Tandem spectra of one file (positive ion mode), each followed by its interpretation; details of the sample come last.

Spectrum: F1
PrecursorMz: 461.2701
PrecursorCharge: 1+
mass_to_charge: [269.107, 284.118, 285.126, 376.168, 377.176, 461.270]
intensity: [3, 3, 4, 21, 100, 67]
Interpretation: Tentative formulas, best first: C31H33N4+, score 0.74. The first would be C31H32N4 as [M+H]+. RT = 10.2 min

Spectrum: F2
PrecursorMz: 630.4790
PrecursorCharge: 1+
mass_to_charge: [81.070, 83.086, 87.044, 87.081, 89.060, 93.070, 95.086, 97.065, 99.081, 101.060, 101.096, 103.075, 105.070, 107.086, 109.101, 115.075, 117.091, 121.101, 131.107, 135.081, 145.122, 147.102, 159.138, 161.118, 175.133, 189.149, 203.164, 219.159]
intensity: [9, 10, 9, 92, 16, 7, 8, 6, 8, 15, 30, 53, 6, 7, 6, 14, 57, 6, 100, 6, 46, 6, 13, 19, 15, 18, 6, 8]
ann: ["C6H9+", "C6H11+", "C4H7O2+", "C5H11O+", "C4H9O2+", "C7H9+", "C7H11+", "C6H9O+", "C6H11O+", "C5H9O2+", "C6H13O+", "C5H11O2+", "C8H9+", "C8H11+", "C8H13+", "C6H11O2+", "C6H13O2+", "C9H13+", "C7H15O2+", "C9H11O+", "C8H17O2+", "C7H15O3+", "C9H19O2+", "C8H17O3+", "C9H19O3+", "C10H21O3+", "C11H23O3+", "C11H23O4+"]
Interpretation: Likely formula C31H64O11 ([M+NH4]+, ion C31H68NO11+). Class: Organooxygen compounds. This scan alone may not settle the call. (p = 0.89). RT = 10.0 min

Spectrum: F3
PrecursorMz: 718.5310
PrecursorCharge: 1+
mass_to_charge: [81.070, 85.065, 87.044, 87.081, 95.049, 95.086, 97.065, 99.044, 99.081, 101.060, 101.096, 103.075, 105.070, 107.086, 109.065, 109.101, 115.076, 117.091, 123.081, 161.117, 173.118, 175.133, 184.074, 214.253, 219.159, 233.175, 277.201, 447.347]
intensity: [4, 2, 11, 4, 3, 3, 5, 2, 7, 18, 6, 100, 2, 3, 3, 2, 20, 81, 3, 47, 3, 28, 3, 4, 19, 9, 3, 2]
ann: [null, null, "C4H7O2+", "C5H11O+", null, null, "C6H9O+", null, "C6H11O+", "C5H9O2+", "C6H13O+", "C5H11O2+", null, null, null, null, "C6H11O2+", "C6H13O2+", null, "C8H17O3+", null, "C9H19O3+", null, "C14H32N+", "C11H23O4+", "C12H25O4+", null, null]
Interpretation: Likely formula C35H72O13 ([M+NH4]+, ion C35H76NO13+). (p = 0.89). RT = 9.5 min.
Ranked candidates for C35H72O13 [M+NH4]+: CC(O)COC(C)COC(C)COC(C)COC(C)COC(C)COC(C)COC(C)COC(C)COC(C)COC(C)COCCO (in silico): 0.13 | CC(CO)OCC(C)OCC(C)OCC(C)OCC(C)OCC(C)OCC(C)OCC(C)OCC(C)OCC(C)OCC(C)OCCO (in silico): 0.05 | something else: 0.82

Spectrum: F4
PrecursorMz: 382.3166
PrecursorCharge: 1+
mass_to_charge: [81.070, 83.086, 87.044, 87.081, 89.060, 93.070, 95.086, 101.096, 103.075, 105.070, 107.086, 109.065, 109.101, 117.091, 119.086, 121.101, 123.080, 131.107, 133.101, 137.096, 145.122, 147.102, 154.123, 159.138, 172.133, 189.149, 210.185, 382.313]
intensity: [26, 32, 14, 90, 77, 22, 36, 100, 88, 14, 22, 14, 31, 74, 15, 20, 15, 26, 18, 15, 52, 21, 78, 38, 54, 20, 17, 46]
ann: ["C6H9+", "C6H11+", "C4H7O2+", "C5H11O+", "C4H9O2+", "C7H9+", "C7H11+", "C6H13O+", "C5H11O2+", "C8H9+", "C8H11+", "C7H9O+", "C8H13+", "C6H13O2+", "C9H11+", "C9H13+", "C8H11O+", "C7H15O2+", "C10H13+", "C9H13O+", "C8H17O2+", "C7H15O3+", "C9H16NO+", "C9H19O2+", "C9H18NO2+", "C10H21O3+", "C13H24NO+", "C19H44NO6+ precursor"]
Interpretation: Composition C19H44NO6+; not identified further. Class: Organooxygen compounds. This scan alone may not settle the call. (p = 0.96). RT = 9.8 min

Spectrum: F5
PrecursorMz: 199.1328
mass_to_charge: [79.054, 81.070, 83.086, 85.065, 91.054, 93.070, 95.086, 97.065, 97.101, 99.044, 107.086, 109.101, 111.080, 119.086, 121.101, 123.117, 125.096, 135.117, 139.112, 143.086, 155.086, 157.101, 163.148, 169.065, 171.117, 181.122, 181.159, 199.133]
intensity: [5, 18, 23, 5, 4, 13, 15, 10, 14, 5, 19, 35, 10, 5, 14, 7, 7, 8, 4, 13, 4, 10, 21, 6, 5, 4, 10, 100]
ann: ["C6H7+", "C6H9+", "C6H11+", "C5H9O+", "C7H7+", "C7H9+", "C7H11+", "C6H9O+", "C7H13+", "C5H7O2+", "C8H11+", "C8H13+", "C7H11O+", "C9H11+", "C9H13+", "C9H15+", "C8H13O+", "C10H15+", "C9H15O+", null, null, null, null, null, null, "C11H17O2+", null, "C11H19O3+ precursor"]
Interpretation: Likely formula C11H18O3 ([M+H]+, ion C11H19O3+). (p = 0.86). RT = 10.2 min

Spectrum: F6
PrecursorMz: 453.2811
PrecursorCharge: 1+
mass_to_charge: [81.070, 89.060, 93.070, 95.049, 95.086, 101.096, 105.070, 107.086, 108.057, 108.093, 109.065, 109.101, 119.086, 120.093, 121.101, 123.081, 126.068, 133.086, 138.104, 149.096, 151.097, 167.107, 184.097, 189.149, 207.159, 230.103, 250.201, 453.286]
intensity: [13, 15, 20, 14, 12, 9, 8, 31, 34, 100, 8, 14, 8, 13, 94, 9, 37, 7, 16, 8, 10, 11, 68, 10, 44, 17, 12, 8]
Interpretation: Losses from the precursor: C8H13NO5 to 250.201. Low-mass fragments fit 167.107 C10H15O2+, 151.097 C6H15O4+, 149.096 C10H13O+, 133.086 C6H13O3+, 123.081 C8H11O+, 121.101 C9H13+, 119.086 C9H11+, 109.101 C8H13+, 109.065 C7H9O+, 107.086 C8H11+, 105.070 C8H9+, 101.096 C6H13O+, 95.086 C7H11+, 95.049 C6H7O+, 93.070 C7H9+, 89.060 C4H9O2+, 81.070 C6H9+. Tentative formulas, best first: C20H41N2O9+, score 0.31. RT = 9.8 min

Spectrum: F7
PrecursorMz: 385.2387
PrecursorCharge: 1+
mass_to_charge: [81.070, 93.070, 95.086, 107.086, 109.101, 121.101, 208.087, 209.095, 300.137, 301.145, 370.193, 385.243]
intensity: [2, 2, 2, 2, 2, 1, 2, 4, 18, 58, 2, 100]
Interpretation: Tentative formulas, best first: C25H29N4+, score 0.46. RT = 9.6 min

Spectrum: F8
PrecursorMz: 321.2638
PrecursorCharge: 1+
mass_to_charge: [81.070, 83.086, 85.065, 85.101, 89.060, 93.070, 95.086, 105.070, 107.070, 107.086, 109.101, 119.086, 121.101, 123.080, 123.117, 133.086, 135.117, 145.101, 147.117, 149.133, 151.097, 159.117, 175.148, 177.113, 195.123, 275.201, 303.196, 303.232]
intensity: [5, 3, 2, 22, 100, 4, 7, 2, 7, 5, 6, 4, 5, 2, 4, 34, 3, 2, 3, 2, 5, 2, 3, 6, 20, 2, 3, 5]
ann: ["C6H9+", null, null, "C6H13+", null, null, "C7H11+", null, "C4H11O3+", "C8H11+", "C8H13+", null, "C9H13+", null, null, null, null, null, null, null, "C6H15O4+", null, null, null, "C8H19O5+", null, null, null]
Interpretation: [M+H]+ of C17H36O5; a weak lead is 2-[2-[2-(2-nonoxyethoxy)ethoxy]ethoxy]ethanol, CCCCCCCCCOCCOCCOCCOCCO or something close to it. (p = 0.51). RT = 10.0 min.
Ranked candidates for C17H36O5 [M+H]+: 2-[2-[2-(2-nonoxyethoxy)ethoxy]ethoxy]ethanol, CCCCCCCCCOCCOCCOCCOCCO: 0.20 | something else: 0.80

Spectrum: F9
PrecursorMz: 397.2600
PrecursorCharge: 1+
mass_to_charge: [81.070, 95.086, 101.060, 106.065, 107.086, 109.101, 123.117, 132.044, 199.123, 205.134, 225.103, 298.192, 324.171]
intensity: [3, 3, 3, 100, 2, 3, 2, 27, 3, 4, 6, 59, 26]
ann: [null, null, null, "C7H8N+", null, null, null, "C8H6NO+", null, null, "C14H13N2O+", "C18H24N3O+", "C19H22N3O2+"]
Interpretation: [M+H]+ of C23H32N4O2; best candidate, uncertain: CCCCNC(=O)Nc1ccc(Cc2ccc(NC(=O)NCCCC)cc2)cc1. Class: Benzene and substituted derivatives. (p = 0.51). RT = 9.6 min.
Ranked candidates for C23H32N4O2 [M+H]+: CCCCNC(=O)Nc1ccc(Cc2ccc(NC(=O)NCCCC)cc2)cc1: 0.51 | CC(C)CNC(=O)Nc1ccc(Cc2ccc(NC(=O)NCC(C)C)cc2)cc1: 0.13 | something else: 0.36

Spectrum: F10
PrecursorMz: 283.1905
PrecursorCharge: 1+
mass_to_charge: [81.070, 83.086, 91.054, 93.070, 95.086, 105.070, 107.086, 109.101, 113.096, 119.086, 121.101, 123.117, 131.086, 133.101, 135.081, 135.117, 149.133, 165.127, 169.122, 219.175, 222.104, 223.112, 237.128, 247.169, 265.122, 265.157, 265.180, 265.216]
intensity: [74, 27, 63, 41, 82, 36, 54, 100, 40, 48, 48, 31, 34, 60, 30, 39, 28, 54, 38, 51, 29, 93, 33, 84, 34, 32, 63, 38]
ann: ["C6H9+", "C6H11+", "C7H7+", "C7H9+", "C7H11+", "C8H9+", "C8H11+", "C8H13+", "C7H13O+", "C9H11+", "C9H13+", "C9H15+", "C10H11+", "C10H13+", "C9H11O+", "C10H15+", "C11H17+", "C11H17O+", "C10H17O2+", "C15H23O+", null, null, null, "C16H23O2+", null, null, "C16H25O3+", null]
Interpretation: Likely formula C16H26O4 ([M+H]+, ion C16H27O4+). (p = 0.80). RT = 9.5 min

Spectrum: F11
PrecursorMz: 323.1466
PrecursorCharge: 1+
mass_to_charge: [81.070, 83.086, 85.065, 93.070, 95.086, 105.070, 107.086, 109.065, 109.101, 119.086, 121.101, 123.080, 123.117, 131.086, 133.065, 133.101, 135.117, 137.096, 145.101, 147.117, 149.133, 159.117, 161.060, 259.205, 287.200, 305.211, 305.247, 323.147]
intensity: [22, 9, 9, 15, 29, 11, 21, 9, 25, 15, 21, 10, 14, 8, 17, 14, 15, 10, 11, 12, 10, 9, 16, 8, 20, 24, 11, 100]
ann: ["C6H9+", "C6H11+", "C5H9O+", "C7H9+", "C7H11+", "C8H9+", "C8H11+", "C7H9O+", "C8H13+", "C9H11+", "C9H13+", "C8H11O+", "C9H15+", "C10H11+", "C9H9O+", "C10H13+", "C10H15+", "C9H13O+", "C11H13+", "C11H15+", "C11H17+", "C12H15+", "C10H9O2+", null, null, null, null, "C15H24NaO6+ precursor"]
Interpretation: Likely formula C15H24O6 ([M+Na]+, ion C15H24NaO6+). (p = 0.81). RT = 9.8 min

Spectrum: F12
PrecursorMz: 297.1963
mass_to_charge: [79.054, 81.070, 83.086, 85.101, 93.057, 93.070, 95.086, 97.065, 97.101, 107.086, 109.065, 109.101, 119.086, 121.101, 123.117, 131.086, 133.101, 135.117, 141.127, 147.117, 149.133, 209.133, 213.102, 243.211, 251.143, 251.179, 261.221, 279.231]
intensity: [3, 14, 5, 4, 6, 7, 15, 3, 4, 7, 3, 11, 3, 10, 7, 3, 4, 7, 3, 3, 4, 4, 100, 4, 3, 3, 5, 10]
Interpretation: Tentative formulas, best first: C19H25N2O+, score 0.52. The first would be C19H24N2O as [M+H]+. Assuming C19H25N2O+: peaks explained: 213.102 C13H13N2O+, 135.117 C10H15+, 123.117 C9H15+, 121.101 C9H13+, 109.101 C8H13+, 107.086 C8H11+, 95.086 C7H11+, 93.070 C7H9+, 83.086 C6H11+, 81.070 C6H9+. RT = 10.0 min

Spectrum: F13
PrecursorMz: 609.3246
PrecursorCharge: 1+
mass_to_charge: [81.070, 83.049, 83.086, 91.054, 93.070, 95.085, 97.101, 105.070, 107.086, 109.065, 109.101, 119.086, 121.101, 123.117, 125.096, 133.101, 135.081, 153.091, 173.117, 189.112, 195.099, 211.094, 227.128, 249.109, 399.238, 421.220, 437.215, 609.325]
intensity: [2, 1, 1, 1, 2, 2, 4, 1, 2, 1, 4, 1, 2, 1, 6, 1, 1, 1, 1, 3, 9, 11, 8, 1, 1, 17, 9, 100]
ann: ["C6H9+", "C5H7O+", "C6H11+", "C7H7+", "C7H9+", "C7H11+", "C7H13+", "C8H9+", "C8H11+", "C7H9O+", "C8H13+", "C9H11+", "C9H13+", "C9H15+", "C8H13O+", "C10H13+", "C9H11O+", "C9H13O2+", "C9H17O3+", "C9H17O4+", "C9H16NaO3+", "C9H16NaO4+", "C12H19O4+", "C12H18NaO4+", "C21H35O7+", "C21H34NaO7+", "C21H34NaO8+", "C30H50NaO11+ precursor"]
Interpretation: Tentative composition C30H50NaO11+. RT = 9.9 min

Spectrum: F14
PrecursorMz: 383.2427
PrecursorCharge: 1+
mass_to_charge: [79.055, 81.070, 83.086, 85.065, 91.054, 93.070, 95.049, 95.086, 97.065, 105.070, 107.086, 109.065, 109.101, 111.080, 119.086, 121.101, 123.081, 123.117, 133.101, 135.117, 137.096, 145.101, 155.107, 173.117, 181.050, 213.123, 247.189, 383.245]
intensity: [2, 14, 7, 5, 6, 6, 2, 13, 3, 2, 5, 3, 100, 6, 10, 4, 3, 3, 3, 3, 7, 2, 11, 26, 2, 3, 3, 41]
ann: [null, "C6H9+", "C6H11+", "C5H9O+", "C7H7+", "C7H9+", null, "C7H11+", null, null, "C8H11+", null, "C8H13+", "C7H11O+", "C9H11+", null, null, null, null, null, "C9H13O+", null, "C9H15O2+", "C9H17O3+", null, null, null, "C21H35O6+ precursor"]
Interpretation: Tentative composition C21H35O6+. (p = 0.73). RT = 9.5 min

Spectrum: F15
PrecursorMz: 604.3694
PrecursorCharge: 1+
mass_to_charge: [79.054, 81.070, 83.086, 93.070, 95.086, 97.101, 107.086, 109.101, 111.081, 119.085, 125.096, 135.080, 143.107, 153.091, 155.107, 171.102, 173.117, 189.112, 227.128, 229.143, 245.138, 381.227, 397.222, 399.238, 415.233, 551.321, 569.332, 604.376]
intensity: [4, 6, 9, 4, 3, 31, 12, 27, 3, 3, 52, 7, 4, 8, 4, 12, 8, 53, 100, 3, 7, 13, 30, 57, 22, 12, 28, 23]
ann: [null, "C6H9+", "C6H11+", "C7H9+", null, "C7H13+", "C8H11+", "C8H13+", null, null, "C8H13O+", "C9H11O+", null, "C9H13O2+", "C9H15O2+", "C9H15O3+", "C9H17O3+", "C9H17O4+", "C12H19O4+", null, "C12H21O5+", "C21H33O6+", "C21H33O7+", "C21H35O7+", "C21H35O8+", "C30H47O9+", "C30H49O10+", "C30H54NO11+ precursor"]
Interpretation: Tentative composition C30H54NO11+. RT = 9.9 min

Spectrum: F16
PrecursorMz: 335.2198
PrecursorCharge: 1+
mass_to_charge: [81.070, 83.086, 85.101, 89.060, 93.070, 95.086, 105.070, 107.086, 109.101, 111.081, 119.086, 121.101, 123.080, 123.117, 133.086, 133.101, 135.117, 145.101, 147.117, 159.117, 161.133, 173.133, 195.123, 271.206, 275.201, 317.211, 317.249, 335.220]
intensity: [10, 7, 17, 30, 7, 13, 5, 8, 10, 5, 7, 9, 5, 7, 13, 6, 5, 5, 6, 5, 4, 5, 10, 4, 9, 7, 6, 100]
ann: ["C6H9+", "C6H11+", "C6H13+", null, "C7H9+", "C7H11+", "C8H9+", "C8H11+", "C8H13+", "C7H11O+", "C9H11+", "C9H13+", "C8H11O+", "C9H15+", null, "C10H13+", "C10H15+", "C11H13+", "C11H15+", "C12H15+", "C12H17+", "C13H17+", null, null, "C18H27O2+", null, null, "C18H32NaO4+ precursor"]
Interpretation: Tentative composition C18H32NaO4+. (p = 0.77). RT = 10.2 min

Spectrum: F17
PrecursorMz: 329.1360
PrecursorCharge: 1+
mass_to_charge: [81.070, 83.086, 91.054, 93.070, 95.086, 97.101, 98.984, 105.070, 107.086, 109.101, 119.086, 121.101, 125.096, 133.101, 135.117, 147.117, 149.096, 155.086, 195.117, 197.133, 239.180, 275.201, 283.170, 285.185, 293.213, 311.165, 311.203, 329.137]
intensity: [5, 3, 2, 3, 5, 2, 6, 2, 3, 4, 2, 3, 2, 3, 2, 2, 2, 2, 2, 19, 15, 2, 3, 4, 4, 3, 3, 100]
ann: ["C6H9+", "C6H11+", "C7H7+", "C7H9+", "C7H11+", "C7H13+", null, "C8H9+", "C8H11+", "C8H13+", "C9H11+", "C9H13+", "C8H13O+", "C10H13+", "C10H15+", "C11H15+", "C10H13O+", "C12H11+", "C15H15+", "C15H17+", null, null, null, null, null, null, null, "C17H22NaO5+ precursor"]
Interpretation: Tentative composition C17H22NaO5+. (p = 0.60). RT = 9.5 min

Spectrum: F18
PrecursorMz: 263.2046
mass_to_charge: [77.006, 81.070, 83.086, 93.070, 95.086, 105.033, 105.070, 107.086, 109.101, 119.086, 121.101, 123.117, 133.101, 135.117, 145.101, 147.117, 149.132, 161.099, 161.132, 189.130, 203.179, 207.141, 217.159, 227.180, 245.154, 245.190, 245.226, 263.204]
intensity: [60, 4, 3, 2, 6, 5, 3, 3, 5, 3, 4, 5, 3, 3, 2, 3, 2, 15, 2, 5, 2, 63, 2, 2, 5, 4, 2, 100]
ann: ["C2H5OS+", "C6H9+", "C6H11+", null, "C7H11+", null, null, "C8H11+", "C8H13+", null, "C9H13+", "C9H15+", null, "C10H15+", null, null, null, "C8H17OS+", null, "C10H21OS+", null, "C10H23O2S+", null, null, null, null, null, "C14H31O2S+ precursor"]
Interpretation: Tentative composition C14H31O2S+. Another ion of the same compound would help confirm this. (p = 0.68). RT = 10.2 min

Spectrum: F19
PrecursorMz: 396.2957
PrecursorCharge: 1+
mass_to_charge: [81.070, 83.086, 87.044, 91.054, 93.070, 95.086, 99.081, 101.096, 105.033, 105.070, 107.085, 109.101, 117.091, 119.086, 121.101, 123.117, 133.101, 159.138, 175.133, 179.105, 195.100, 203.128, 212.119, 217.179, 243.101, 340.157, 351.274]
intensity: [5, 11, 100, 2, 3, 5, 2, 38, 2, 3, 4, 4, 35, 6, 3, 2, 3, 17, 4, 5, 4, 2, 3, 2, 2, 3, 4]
ann: ["C6H9+", "C6H11+", "C4H7O2+", null, null, "C7H11+", null, "C6H13O+", null, null, null, "C8H13+", "C6H13O2+", "C9H11+", null, null, null, "C9H19O2+", null, null, null, null, null, null, null, null, "C18H39O6+"]
Interpretation: Likely formula C19H38O7 ([M+NH4]+, ion C19H42NO7+). This scan alone may not settle the call. (p = 0.83). RT = 9.9 min

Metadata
Source given for the study: environmental samples
Instrument: Q Exactive
Run details: material: aerosol filter extract
Title: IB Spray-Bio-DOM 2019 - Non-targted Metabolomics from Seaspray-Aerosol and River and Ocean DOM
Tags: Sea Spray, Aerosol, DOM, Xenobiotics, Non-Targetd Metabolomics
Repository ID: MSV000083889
